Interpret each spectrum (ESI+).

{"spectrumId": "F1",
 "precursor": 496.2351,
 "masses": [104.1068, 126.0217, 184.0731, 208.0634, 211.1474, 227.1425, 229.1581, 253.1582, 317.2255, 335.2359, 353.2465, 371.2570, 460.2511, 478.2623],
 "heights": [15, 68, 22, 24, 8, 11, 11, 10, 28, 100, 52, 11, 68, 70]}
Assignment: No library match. No formula scored well. Low-mass fragments fit 104.1068 C5H14NO+. It comes off at 10.9 min.

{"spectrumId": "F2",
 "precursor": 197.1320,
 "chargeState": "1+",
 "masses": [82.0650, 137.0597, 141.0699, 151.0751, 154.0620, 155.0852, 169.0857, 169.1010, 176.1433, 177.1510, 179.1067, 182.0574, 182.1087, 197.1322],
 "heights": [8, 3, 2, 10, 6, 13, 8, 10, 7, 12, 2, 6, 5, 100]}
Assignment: Ion formula probably C15H17+. It comes off at 10.9 min.

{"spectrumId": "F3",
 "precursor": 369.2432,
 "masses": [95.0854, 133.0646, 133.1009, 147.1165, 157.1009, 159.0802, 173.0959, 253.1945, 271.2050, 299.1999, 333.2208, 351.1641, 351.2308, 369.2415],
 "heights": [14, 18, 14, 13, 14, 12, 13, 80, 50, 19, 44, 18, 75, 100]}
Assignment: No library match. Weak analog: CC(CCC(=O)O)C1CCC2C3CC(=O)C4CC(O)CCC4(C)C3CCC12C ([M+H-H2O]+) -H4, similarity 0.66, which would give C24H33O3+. No formula scored well. Low-mass fragments fit 157.1009 C12H13+, 147.1165 C11H15+, 133.1009 C10H13+, 95.0854 C7H11+. It comes off at 11.0 min.

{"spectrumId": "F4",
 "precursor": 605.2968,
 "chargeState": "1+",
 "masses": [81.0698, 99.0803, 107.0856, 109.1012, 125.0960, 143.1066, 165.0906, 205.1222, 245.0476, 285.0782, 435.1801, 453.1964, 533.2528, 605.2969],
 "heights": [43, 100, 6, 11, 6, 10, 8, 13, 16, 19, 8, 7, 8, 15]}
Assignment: Ion formula probably C33H41N4O7+. The call may need more than this one scan. It comes off at 10.8 min.
Peak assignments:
  605.2969 C33H41N4O7+ precursor
  435.1801 C26H27O6+
  285.0782 C19H11NO2+•
  205.1222 C13H17O2+
  165.0906 C10H13O2+
  143.1066 C8H15O2+
  125.0960 C8H13O+
  109.1012 C8H13+
  107.0856 C8H11+
  99.0803 C6H11O+
  81.0698 C6H9+

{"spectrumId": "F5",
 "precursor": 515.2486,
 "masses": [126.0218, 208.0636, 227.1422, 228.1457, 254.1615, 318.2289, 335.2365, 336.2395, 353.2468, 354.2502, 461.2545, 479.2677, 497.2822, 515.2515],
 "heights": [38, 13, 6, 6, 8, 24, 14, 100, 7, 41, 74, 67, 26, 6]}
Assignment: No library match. No formula scored well. It comes off at 10.9 min.

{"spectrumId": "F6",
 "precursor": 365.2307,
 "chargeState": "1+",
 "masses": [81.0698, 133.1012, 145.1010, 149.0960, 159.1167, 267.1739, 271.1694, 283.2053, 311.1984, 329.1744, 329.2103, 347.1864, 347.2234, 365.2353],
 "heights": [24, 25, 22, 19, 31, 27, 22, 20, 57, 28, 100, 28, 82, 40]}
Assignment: Ion formula probably C21H33O5+. Class: Steroids and steroid derivatives. It comes off at 10.7 min.
Structure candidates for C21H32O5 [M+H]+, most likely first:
  0.26 Tetrahydrocortisone, CC12CCC(O)CC1CCC1C2C(=O)CC2(C)C1CCC2(O)C(=O)CO
  0.04 5beta-dihydrocortisol, CC12CCC(=O)CC1CCC1C2C(O)CC2(C)C1CCC2(O)C(=O)CO
  0.70 something else
Peak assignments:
  365.2353 C21H33O5+ precursor
  329.2103 C21H29O3+ (loss of 2 H2O)
  283.2053 C20H27O+ (loss of CH6O4)
  271.1694 C18H23O2+ (loss of C3H10O3)
  267.1739 C19H23O+ (loss of C2H10O4)
  159.1167 C12H15+
  149.0960 C10H13O+
  145.1010 C11H13+
  133.1012 C10H13+
  81.0698 C6H9+

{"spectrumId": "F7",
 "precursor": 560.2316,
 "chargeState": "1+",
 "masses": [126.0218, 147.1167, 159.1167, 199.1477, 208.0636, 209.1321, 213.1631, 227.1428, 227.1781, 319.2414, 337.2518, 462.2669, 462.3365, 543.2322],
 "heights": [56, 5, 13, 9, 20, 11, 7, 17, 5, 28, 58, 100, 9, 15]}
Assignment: Ion formula probably C26H42NO8S2+. It comes off at 11.0 min.
Peak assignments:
  543.2322 C26H41NO7S2+•
  462.2669 C26H40NO4S+ (loss of H2O4S)
  337.2518 C24H33O+
  319.2414 C24H31+
  227.1428 C16H19O+
  213.1631 C16H21+
  209.1321 C16H17+
  208.0636 C7H14NO4S+
  199.1477 C15H19+
  159.1167 C12H15+
  147.1167 C11H15+
  126.0218 C2H8NO3S+

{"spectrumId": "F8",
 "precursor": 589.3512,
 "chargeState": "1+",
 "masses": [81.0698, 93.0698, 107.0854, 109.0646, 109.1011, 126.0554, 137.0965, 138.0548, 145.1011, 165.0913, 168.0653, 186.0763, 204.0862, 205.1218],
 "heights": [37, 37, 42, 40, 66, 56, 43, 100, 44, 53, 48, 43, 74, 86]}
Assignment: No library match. No formula scored well. Low-mass fragments fit 168.0653 C8H10NO3+, 165.0913 C10H13O2+, 145.1011 C11H13+, 138.0548 C7H8NO2+, 137.0965 C9H13O+, 126.0554 C6H8NO2+, 109.1011 C8H13+, 109.0646 C7H9O+, 107.0854 C8H11+, 93.0698 C7H9+, 81.0698 C6H9+. It comes off at 10.7 min.

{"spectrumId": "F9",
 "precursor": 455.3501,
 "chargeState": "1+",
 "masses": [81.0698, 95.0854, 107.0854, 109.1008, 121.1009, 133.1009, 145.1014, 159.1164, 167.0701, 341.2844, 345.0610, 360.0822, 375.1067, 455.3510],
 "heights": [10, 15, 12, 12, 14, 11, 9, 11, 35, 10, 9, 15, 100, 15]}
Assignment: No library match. No formula scored well. Low-mass fragments fit 159.1164 C12H15+, 145.1014 C11H13+, 133.1009 C10H13+, 121.1009 C9H13+, 109.1008 C8H13+, 107.0854 C8H11+, 95.0854 C7H11+, 81.0698 C6H9+. It comes off at 10.8 min.

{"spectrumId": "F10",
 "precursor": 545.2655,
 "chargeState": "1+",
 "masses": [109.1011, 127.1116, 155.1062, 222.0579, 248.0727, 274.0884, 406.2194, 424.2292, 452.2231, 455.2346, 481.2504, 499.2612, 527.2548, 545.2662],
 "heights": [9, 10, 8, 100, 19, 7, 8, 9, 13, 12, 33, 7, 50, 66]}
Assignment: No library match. Tentative formulas, best first: C29H41N2O6S+ 0.21. Neutral losses: H2O to 527.2548, CH2O2 + H2O to 481.2504. Low-mass fragments fit 155.1062 C9H15O2+, 127.1116 C8H15O+, 109.1011 C8H13+. It comes off at 10.9 min.

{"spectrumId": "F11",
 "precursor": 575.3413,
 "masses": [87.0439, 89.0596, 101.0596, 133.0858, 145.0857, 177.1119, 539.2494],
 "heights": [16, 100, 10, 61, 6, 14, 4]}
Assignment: Ion formula probably C29H51O11+. The call may need more than this one scan. It comes off at 10.9 min.
Peak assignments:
  177.1119 C8H17O4+
  145.0857 C7H13O3+
  133.0858 C6H13O3+
  101.0596 C5H9O2+
  89.0596 C4H9O2+
  87.0439 C4H7O2+

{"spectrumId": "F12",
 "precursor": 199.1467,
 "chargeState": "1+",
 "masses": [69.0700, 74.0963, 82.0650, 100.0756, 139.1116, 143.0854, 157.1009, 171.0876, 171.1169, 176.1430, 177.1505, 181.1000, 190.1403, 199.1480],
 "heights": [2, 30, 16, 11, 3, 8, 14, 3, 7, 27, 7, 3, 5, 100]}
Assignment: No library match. No formula scored well. Neutral losses: C3H6 to 157.1009, C4H8 to 143.0854. Low-mass fragments fit 171.1169 C13H15+, 157.1009 C12H13+, 143.0854 C11H11+, 69.0700 C5H9+. It comes off at 10.9 min.

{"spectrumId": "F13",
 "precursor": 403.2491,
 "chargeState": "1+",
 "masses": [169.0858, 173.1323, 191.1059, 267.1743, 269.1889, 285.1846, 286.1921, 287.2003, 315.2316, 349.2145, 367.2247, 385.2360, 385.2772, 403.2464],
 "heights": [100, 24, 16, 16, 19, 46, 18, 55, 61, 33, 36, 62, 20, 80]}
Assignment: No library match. No formula scored well. Low-mass fragments fit 173.1323 C13H17+. It comes off at 10.8 min.

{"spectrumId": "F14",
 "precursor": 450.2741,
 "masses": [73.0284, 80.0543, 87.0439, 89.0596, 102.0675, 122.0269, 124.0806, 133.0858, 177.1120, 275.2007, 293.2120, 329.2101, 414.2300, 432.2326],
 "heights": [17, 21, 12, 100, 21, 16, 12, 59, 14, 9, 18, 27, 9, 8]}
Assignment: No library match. No formula scored well. Low-mass fragments fit 133.0858 C6H13O3+, 89.0596 C4H9O2+, 87.0439 C4H7O2+, 73.0284 C3H5O2+. It comes off at 10.8 min.

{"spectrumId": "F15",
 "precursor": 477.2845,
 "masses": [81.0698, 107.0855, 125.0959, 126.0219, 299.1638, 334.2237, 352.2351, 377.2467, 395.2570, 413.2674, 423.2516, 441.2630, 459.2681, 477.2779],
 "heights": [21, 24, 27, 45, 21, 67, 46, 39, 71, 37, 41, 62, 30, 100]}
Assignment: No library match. No formula scored well. Neutral losses: 2 H2O to 441.2630. Low-mass fragments fit 125.0959 C8H13O+, 107.0855 C8H11+, 81.0698 C6H9+. It comes off at 10.8 min.

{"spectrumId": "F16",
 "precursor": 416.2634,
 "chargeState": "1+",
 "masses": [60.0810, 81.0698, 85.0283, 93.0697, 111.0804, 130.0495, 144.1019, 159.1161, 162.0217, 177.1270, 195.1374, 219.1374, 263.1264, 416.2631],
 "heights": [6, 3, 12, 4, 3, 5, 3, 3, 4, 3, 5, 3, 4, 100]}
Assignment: Likely formula C21H37NO7 ([M+H]+, ion C21H38NO7+). Class: Fatty Acyls. It comes off at 10.7 min.
Peak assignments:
  416.2631 C21H38NO7+ precursor
  219.1374 C14H19O2+
  195.1374 C12H19O2+
  177.1270 C12H17O+
  159.1161 C12H15+
  144.1019 C7H14NO2+
  130.0495 C5H8NO3+
  111.0804 C7H11O+
  93.0697 C7H9+
  85.0283 C4H5O2+
  81.0698 C6H9+
  60.0810 C3H10N+

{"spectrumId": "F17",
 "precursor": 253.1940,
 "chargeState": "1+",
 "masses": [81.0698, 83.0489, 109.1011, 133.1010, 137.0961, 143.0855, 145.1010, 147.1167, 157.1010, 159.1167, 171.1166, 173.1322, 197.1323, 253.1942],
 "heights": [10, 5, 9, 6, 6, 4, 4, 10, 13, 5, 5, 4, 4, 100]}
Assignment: Likely formula C19H28O2 ([M+H-2H2O]+, ion C19H25+). It comes off at 10.9 min.
Structure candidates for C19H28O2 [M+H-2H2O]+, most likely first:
  0.07 CC12C=CCC1C1C(O)C=C3CC(O)CCC3(C)C1CC2 (in silico)
  0.06 CC12CCC(O)CC1=CC=C1C2CCC2(C)C(O)CCC12
  0.03 CC12CCC=CC1=CC(O)C1C2CCC2(C)C(O)CCC12 (in silico)
  0.84 something else
Peak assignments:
  253.1942 C19H25+ precursor
  197.1323 C15H17+ (loss of C4H8)
  173.1322 C13H17+ (loss of C6H8)
  171.1166 C13H15+ (loss of C6H10)
  159.1167 C12H15+ (loss of C7H10)
  157.1010 C12H13+ (loss of C7H12)
  147.1167 C11H15+
  145.1010 C11H13+
  143.0855 C11H11+
  133.1010 C10H13+
  109.1011 C8H13+
  81.0698 C6H9+

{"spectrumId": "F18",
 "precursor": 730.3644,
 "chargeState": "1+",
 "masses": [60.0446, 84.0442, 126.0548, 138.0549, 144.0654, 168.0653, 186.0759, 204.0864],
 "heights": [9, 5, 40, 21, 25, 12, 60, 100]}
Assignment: Ion formula probably C35H56NO15+. It comes off at 10.7 min.
Peak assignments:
  204.0864 C8H14NO5+
  186.0759 C8H12NO4+
  168.0653 C8H10NO3+
  144.0654 C6H10NO3+
  138.0549 C7H8NO2+
  126.0548 C6H8NO2+
  84.0442 C4H6NO+
  60.0446 C2H6NO+

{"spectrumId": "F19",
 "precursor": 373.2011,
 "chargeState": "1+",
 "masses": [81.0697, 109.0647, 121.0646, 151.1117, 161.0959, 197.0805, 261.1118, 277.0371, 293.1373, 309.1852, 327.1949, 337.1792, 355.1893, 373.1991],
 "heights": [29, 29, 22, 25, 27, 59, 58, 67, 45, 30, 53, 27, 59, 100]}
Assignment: Ion formula probably C22H29O5+. It comes off at 10.7 min.
Structure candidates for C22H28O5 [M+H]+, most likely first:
  0.23 meprednisone, CC1CC2C3CCC4=CC(=O)C=CC4(C)C3C(=O)CC2(C)C1(O)C(=O)CO
  0.77 something else
Peak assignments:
  373.1991 C22H29O5+ precursor
  355.1893 C22H27O4+ (loss of H2O)
  337.1792 C22H25O3+ (loss of 2 H2O)
  327.1949 C21H27O3+ (loss of CH2O2)
  309.1852 C21H25O2+ (loss of CH2O2 + H2O)
  293.1373 C16H21O5+ (loss of C6H8)
  261.1118 C15H17O4+
  197.0805 C10H13O4+
  161.0959 C11H13O+
  151.1117 C10H15O+
  121.0646 C8H9O+
  109.0647 C7H9O+
  81.0697 C6H9+

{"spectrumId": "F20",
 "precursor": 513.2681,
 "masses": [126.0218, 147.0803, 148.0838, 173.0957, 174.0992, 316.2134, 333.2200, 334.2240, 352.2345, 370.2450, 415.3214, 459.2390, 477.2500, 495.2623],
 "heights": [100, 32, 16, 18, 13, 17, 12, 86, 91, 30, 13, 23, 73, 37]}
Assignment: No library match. No formula scored well. It comes off at 10.8 min.

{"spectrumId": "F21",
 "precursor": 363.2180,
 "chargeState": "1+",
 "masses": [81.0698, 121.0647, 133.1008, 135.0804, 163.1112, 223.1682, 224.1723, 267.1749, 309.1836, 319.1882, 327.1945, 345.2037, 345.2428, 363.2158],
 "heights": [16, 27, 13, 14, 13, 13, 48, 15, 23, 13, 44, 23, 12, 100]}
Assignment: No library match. No formula scored well. Low-mass fragments fit 163.1112 C11H15O+, 135.0804 C9H11O+, 133.1008 C10H13+, 121.0647 C8H9O+, 81.0698 C6H9+. It comes off at 11.0 min.

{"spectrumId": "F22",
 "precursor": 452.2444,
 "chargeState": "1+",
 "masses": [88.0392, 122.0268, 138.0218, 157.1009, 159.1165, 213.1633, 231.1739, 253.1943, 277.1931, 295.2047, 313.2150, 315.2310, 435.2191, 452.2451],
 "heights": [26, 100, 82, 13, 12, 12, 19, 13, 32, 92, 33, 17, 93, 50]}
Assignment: Likely formula C24H37NO5S ([M+H]+, ion C24H38NO5S+). It comes off at 10.8 min.
Peak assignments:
  452.2451 C24H38NO5S+ precursor
  435.2191 C24H35O5S+ (loss of NH3)
  315.2310 C21H31O2+
  313.2150 C21H29O2+
  295.2047 C21H27O+
  253.1943 C19H25+
  231.1739 C16H23O+
  213.1633 C16H21+
  159.1165 C12H15+
  157.1009 C12H13+
  138.0218 C3H8NO3S+
  122.0268 C3H8NO2S+
  88.0392 C3H6NO2+

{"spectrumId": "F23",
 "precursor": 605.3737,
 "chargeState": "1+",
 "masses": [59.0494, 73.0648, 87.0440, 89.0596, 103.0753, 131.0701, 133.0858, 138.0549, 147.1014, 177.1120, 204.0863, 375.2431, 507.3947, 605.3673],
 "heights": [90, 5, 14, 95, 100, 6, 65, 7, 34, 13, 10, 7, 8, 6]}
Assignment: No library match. No formula scored well. Low-mass fragments fit 147.1014 C7H15O3+, 138.0549 C7H8NO2+, 133.0858 C6H13O3+, 131.0701 C6H11O3+, 103.0753 C5H11O2+, 89.0596 C4H9O2+, 87.0440 C4H7O2+, 73.0648 C4H9O+, 59.0494 C3H7O+. It comes off at 10.7 min.

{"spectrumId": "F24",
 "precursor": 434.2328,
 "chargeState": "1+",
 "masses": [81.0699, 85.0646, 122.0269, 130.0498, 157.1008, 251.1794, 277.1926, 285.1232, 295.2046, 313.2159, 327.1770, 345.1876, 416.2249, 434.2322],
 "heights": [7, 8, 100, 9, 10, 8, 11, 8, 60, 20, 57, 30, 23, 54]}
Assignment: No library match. Tentative formulas, best first: C22H37NNaO4S+ 0.10. Low-mass fragments fit 157.1008 C12H13+, 130.0498 C5H8NO3+, 85.0646 C5H9O+, 81.0699 C6H9+. It comes off at 10.9 min.

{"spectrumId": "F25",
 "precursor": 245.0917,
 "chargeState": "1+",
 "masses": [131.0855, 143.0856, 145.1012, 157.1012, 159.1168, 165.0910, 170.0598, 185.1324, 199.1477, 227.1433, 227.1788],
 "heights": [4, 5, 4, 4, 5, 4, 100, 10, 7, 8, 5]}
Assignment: Likely formula C13H12N2O3 ([M+H]+, ion C13H13N2O3+). It comes off at 10.8 min.
Structure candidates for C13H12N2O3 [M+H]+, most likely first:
  0.38 Indolyl-3-acryloylglycine, O=C(O)CNC(=O)C=Cc1c[nH]c2ccccc12
  0.62 something else
Peak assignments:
  170.0598 C11H8NO+ (loss of C2H5NO2)
  157.1012 C12H13+ (loss of CN2O3)
  145.1012 C11H13+ (loss of C2N2O3)
  143.0856 C11H11+
  131.0855 C10H11+

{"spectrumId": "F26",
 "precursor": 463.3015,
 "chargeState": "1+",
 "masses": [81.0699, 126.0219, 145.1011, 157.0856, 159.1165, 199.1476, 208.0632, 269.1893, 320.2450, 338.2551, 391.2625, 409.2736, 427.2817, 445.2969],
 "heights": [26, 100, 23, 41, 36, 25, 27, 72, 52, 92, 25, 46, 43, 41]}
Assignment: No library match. No formula scored well. Neutral losses: 2 H2O to 427.2817. Low-mass fragments fit 159.1165 C12H15+, 157.0856 C8H13O3+, 145.1011 C11H13+, 81.0699 C6H9+. It comes off at 10.7 min.

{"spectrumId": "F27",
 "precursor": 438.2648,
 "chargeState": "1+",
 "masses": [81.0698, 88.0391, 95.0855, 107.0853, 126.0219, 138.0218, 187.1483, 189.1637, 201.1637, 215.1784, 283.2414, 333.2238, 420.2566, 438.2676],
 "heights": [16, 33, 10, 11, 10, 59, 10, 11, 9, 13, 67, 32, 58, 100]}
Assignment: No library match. Tentative formulas, best first: C24H40NO4S+ 0.58. Assuming C24H40NO4S+: fragment formulas: 420.2566 C24H38NO3S+, 333.2238 C21H33OS+, 283.2414 C21H31+, 215.1784 C16H23+, 201.1637 C15H21+, 189.1637 C14H21+, 187.1483 C14H19+, 138.0218 C3H8NO3S+, 126.0219 C2H8NO3S+, 107.0853 C8H11+, 95.0855 C7H11+, 88.0391 C3H6NO2+, 81.0698 C6H9+. It comes off at 10.9 min.

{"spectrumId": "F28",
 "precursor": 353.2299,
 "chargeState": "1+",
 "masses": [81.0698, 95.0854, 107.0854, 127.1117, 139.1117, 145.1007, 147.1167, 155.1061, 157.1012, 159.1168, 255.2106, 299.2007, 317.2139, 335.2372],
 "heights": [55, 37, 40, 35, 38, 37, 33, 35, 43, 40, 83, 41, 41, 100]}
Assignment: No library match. No formula scored well. Low-mass fragments fit 159.1168 C12H15+, 157.1012 C12H13+, 155.1061 C9H15O2+, 147.1167 C11H15+, 145.1007 C11H13+, 139.1117 C9H15O+, 127.1117 C8H15O+, 107.0854 C8H11+, 95.0854 C7H11+, 81.0698 C6H9+. It comes off at 10.9 min.

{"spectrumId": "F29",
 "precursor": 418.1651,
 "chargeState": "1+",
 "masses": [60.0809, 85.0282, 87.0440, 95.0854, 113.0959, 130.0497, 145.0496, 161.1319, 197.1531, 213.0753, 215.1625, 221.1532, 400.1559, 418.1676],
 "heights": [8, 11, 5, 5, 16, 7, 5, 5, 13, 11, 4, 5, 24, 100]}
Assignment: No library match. Tentative formulas, best first: C22H25FNO6+ 0.22; C20H29NNaO5S+ 0.13. Neutral losses: H2O to 400.1559. Low-mass fragments fit 161.1319 C12H17+, 145.0496 C6H9O4+, 130.0497 C5H8NO3+, 113.0959 C7H13O+, 95.0854 C7H11+, 87.0440 C4H7O2+, 85.0282 C4H5O2+, 60.0809 C3H10N+. It comes off at 10.9 min.

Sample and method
Source: Homo sapiens
This injection: method: LC-MS/MS positive, data-dependent MS2 setting IE2; material: meconium
Project: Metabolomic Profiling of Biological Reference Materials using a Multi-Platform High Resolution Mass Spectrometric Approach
Tags: Metabolomics, Biofluid
MassIVE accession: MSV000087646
